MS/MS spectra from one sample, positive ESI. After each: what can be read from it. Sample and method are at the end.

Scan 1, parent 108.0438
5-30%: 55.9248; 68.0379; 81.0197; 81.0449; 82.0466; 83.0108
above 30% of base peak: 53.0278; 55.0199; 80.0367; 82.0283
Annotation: Ion formula probably C6H6NO+. This scan alone may not settle the call. Eluted at 0.4 min.

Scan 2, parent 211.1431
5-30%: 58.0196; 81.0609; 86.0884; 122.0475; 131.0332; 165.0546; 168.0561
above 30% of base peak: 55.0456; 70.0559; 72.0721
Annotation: Ion formula probably C11H19N2O2+. This scan alone may not settle the call. Some main peaks are unassigned, so the spectrum may be mixed. Eluted at 1.3 min.

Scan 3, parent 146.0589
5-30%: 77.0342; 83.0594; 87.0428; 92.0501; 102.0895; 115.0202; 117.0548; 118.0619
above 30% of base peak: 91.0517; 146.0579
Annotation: The ion is C9H8NO+. Eluted at 0.6 min.

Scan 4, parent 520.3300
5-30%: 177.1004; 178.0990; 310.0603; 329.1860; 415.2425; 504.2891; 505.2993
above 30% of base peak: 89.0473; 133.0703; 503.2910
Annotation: The ion is C22H50NO12+. This scan alone may not settle the call. Eluted at 1.1 min.

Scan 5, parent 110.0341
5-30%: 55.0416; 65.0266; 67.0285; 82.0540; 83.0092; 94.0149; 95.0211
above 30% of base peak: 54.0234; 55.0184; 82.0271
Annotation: C4H4N3O+; most likely C4H3N3O as [M+H]+. No structure assigned. Eluted at 0.4 min.

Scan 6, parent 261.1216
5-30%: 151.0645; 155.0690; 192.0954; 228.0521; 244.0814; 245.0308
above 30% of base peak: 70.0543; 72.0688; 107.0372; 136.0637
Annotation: The ion is C14H17N2O3+. This scan alone may not settle the call. Some main peaks are unassigned, so the spectrum may be mixed. Eluted at 1.0 min.

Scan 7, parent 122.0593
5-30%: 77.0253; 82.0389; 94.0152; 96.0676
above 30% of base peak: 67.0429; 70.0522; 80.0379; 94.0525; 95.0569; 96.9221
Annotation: Ion formula probably C7H8NO+. Eluted at 0.4 min.

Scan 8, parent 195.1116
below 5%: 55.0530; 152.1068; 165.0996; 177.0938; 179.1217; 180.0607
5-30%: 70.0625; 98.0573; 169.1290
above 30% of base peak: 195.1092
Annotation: Possibly a dimer of the ion at 98.0573. Losses from the precursor: HNCO to 152.1068. Fragments with one fitting formula: 55.0530 C4H7+. No formula scored well. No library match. Eluted at 0.9 min.

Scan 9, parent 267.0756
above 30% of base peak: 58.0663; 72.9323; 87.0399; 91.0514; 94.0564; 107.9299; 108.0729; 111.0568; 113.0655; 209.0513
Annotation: Ion formula probably C10H16N2NaO3S+. This scan alone may not settle the call. Some main peaks are unassigned, so the spectrum may be mixed. Eluted at 0.5 min.

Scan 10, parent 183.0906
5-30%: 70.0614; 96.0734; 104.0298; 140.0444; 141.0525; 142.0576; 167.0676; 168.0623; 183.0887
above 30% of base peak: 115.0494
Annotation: C12H11N2+; most likely C12H10N2 as [M+H]+. No structure assigned. Some main peaks are unassigned, so the spectrum may be mixed. Eluted at 1.1 min.

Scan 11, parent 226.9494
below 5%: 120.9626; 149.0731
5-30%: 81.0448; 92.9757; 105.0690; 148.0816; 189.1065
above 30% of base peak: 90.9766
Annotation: Probably not a sample metabolite as such: salt cluster ion, C3HO4F3Na3+. This scan alone may not settle the call. Eluted at 0.3 min.

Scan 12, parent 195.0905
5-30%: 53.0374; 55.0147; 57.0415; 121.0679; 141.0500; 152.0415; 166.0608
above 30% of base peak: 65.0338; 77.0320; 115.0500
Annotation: The ion is C13H11N2+. This scan alone may not settle the call. Some main peaks are unassigned, so the spectrum may be mixed. Eluted at 1.2 min.

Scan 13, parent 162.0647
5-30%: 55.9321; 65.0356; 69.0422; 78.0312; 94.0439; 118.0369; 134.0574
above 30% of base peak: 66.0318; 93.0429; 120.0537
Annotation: C8H8N3O+; most likely C8H7N3O as [M+H]+. No structure assigned. This scan alone may not settle the call. Eluted at 0.8 min.
Assigned peaks: 120.0537 = C6H6N3+; 93.0429 = C5H5N2+
Candidates for C8H7N3O [M+H]+, with the chance of each: 4-Acetylimidazo[4,5-c]pyridine, CC(=O)c1nccc2nc[nH]c12 12%; 1-(7H-pyrrolo[2,3-d]pyrimidin-2-yl)ethanone, CC(=O)c1ncc2cc[nH]c2n1 5%; none of these 83%

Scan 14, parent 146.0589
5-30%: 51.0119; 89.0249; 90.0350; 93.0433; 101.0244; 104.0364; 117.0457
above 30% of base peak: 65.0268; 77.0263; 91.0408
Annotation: Ion formula probably C9H8NO+. This scan alone may not settle the call. Eluted at 1.1 min.
Assigned peaks: 90.0350 = C6H4N+

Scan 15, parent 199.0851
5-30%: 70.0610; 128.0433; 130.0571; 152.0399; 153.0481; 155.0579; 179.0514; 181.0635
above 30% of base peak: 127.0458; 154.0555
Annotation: Ion formula probably C12H11N2O+. This scan alone may not settle the call. Some main peaks are unassigned, so the spectrum may be mixed. Eluted at 1.1 min.

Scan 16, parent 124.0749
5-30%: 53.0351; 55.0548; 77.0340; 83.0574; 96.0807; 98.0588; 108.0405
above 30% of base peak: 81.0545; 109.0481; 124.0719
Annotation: Losses from the precursor: CO to 96.0807. Fragments with one fitting formula: 96.0807 C6H10N+, 55.0548 C4H7+. No formula scored well. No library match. Eluted at 0.7 min.

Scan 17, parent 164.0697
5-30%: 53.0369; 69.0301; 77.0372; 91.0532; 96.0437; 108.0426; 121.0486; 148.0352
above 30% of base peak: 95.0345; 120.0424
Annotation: C9H10NO2+; most likely C9H9NO2 as [M+H]+. No structure assigned. Some main peaks are unassigned, so the spectrum may be mixed. Eluted at 1.1 min.

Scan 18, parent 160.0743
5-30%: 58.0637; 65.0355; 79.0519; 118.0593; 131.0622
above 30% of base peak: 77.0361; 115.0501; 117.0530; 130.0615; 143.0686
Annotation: The ion is C10H10NO+. This scan alone may not settle the call. Some main peaks are unassigned, so the spectrum may be mixed. Eluted at 0.6 min.

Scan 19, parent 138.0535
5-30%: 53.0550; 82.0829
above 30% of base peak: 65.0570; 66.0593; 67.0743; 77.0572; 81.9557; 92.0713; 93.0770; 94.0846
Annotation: Ion formula probably C7H8NO2+. This scan alone may not settle the call. Some main peaks are unassigned, so the spectrum may be mixed. Eluted at 0.9 min.

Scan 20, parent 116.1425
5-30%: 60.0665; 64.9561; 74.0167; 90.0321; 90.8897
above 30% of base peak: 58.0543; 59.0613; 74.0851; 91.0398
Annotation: Ion formula probably C7H18N+. This scan alone may not settle the call. Some main peaks are unassigned, so the spectrum may be mixed. Eluted at 0.4 min.

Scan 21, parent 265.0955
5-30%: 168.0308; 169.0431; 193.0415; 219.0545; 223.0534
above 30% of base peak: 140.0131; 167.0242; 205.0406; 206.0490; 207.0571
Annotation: Tentatively Perlolyrine, OCc1ccc(-c2nccc3c2[nH]c2ccccc23)o1 (C16H12N2O2, [M+H]+). This scan alone may not settle the call. Eluted at 1.3 min.
Candidates for C16H12N2O2 [M+H]+, with the chance of each: Perlolyrine, OCc1ccc(-c2nccc3c2[nH]c2ccccc23)o1 69%; none of these 31%

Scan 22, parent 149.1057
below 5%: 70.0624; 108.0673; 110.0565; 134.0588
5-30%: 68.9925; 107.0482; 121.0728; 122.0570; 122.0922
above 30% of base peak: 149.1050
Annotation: No formula scored well. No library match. Eluted at 0.8 min.

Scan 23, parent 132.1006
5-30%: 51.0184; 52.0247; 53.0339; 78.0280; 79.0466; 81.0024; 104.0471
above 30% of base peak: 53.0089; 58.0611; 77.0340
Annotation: The ion is C6H14NO2+. This scan alone may not settle the call. Some main peaks are unassigned, so the spectrum may be mixed. Eluted at 0.5 min.

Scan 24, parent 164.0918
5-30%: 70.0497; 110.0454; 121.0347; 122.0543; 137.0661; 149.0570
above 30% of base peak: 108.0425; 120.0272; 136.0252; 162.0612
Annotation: The ion is C7H10N5+. This scan alone may not settle the call. Eluted at 0.6 min.

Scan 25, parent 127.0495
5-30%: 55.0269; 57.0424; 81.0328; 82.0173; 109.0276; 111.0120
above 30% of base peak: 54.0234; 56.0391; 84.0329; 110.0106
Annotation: The ion is C5H7N2O2+. This scan alone may not settle the call. Eluted at 0.5 min.

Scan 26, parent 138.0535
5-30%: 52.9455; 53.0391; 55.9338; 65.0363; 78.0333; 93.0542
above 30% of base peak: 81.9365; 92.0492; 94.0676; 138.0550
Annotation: The ion is C7H8NO2+. This scan alone may not settle the call. Eluted at 0.2 min.

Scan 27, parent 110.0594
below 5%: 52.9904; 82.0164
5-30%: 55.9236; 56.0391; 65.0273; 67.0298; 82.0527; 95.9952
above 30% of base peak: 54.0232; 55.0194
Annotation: The ion is C6H8NO+. This scan alone may not settle the call. Some main peaks are unassigned, so the spectrum may be mixed. Eluted at 0.5 min.

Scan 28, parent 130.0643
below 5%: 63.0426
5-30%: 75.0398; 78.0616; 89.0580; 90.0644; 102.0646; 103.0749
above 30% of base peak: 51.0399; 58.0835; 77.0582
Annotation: The ion is C9H8N+. This scan alone may not settle the call. Some main peaks are unassigned, so the spectrum may be mixed. Eluted at 0.9 min.

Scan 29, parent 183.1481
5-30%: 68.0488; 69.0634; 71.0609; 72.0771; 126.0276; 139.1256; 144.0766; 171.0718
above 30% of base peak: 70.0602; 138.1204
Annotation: The ion is C10H19N2O+. This scan alone may not settle the call. Some main peaks are unassigned, so the spectrum may be mixed. Eluted at 1.2 min.

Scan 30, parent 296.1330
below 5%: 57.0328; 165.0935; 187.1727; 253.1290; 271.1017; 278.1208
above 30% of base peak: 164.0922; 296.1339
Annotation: Tentatively n6-ethyladenosine, CCNc1ncnc2c1ncn2C1OC(CO)C(O)C1O or a related isomer (C12H17N5O4, [M+H]+). Eluted at 0.7 min.
Assigned peaks: 296.1339 = C12H18N5O4+ precursor; 253.1290 = C11H17N4O3+; 164.0922 = C7H10N5+
Candidates for C12H17N5O4 [M+H]+, with the chance of each: N6,N6-Dimethyladenosine, CN(C)c1ncnc2c1ncn2C1OC(CO)C(O)C1O 30%; n6-ethyladenosine, CCNc1ncnc2c1ncn2C1OC(CO)C(O)C1O 3%; none of these 67%

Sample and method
Organism or sample type: Antarctic bacteria
MS platform: Agilent QTOF
Preparation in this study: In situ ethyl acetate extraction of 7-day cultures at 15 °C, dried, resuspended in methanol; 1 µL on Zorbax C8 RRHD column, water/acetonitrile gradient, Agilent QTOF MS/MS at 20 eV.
Treatment: untreated control
Medium: ISP2
Study: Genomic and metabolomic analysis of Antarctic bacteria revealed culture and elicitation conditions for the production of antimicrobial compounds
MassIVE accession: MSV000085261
